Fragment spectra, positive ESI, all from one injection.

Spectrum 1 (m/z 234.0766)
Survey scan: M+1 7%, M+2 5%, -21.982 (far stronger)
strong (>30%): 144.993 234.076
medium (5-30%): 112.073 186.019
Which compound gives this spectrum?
Tentatively C[N+](C)(CCO)CCCS(=O)(=O)[O-] (C7H17NO4S, [M+Na]+). Likely class: Organic sulfonic acids and derivatives. RT = 5.2 min Collision energy 35.
Peaks:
- 234.076 = C7H17NNaO4S+ (precursor)
- 144.993 = C3H6NaO3S+ (loss of C4H11NO)
- 112.073 = C4H11NNaO+ (loss of C3H6O3S)
Chance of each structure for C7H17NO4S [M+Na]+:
- C[N+](C)(CCO)CCCS(=O)(=O)[O-], p=0.53
- something else, p=0.47

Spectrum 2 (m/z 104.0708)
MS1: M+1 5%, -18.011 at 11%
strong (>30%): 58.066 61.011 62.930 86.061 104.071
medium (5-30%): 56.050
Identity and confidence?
C4H10NO2+; most likely C4H9NO2 as [M+H]+. No structure assigned. RT = 5.2 min Collision energy 35.
Peaks:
- 104.071 = C4H10NO2+ (precursor)
- 86.061 = C4H8NO+ (loss of H2O)
- 58.066 = C3H8N+ (loss of CH2O2)
- 56.050 = C3H6N+ (loss of CH4O2)

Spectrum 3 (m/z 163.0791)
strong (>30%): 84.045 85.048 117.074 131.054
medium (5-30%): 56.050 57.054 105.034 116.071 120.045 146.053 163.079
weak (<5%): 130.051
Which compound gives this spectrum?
The ion is C6H12NO4+. What was isolated is the M+1 isotope of that ion. RT = 4.7 min Collision energy 35.

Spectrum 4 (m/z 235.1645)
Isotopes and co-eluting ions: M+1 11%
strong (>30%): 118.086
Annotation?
The ion is C10H23N2O4+. This ion alone may not settle the call. RT = 4.7 min Collision energy 35.
Peaks:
- 118.086 = C5H12NO2+ (loss of C5H11NO2)

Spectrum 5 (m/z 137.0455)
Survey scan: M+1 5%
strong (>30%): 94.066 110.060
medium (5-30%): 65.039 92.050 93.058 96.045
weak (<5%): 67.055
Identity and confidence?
C5H5N4O+; most likely C5H4N4O as [M+H]+. No structure assigned. Much of the strong signal is not assigned to this ion. RT = 5.1 min Collision energy 35.

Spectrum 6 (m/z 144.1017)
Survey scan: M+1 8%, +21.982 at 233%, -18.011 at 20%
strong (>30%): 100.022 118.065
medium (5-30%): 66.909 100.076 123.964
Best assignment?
Best ion formula, uncertain: C7H14NO2+. A better scan would help confirm this. Much of the strong signal is not assigned to this ion. RT = 5.3 min Collision energy 35.

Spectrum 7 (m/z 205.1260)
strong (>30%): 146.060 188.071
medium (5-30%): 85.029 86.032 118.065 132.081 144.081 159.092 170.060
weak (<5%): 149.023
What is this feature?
The ion is C9H18NO4+. What was isolated is the M+1 isotope of that ion. The spectrum may be mixed. RT = 5.0 min Collision energy 35.

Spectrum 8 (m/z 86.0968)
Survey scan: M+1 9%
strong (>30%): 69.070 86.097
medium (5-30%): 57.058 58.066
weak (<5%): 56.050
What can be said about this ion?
C5H12N+; most likely C5H11N as [M+H]+. No structure assigned. RT = 4.8 min Collision energy 35.
Peaks:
- 86.097 = C5H12N+ (precursor)
- 69.070 = C5H9+ (loss of NH3)
- 58.066 = C3H8N+ (loss of C2H4)
- 56.050 = C3H6N+ (loss of C2H6)

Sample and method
Organism or sample type: Mus musculus
Instrument: Thermo Q Exactive Orbitrap
Sample: method: HILIC, polarity switching, 13C-glucose tracing; genotype: wild type; material: placenta; chromatography: HILIC; SeQuant ZIC-HILIC (150 x 2.1mm,5um)
Study: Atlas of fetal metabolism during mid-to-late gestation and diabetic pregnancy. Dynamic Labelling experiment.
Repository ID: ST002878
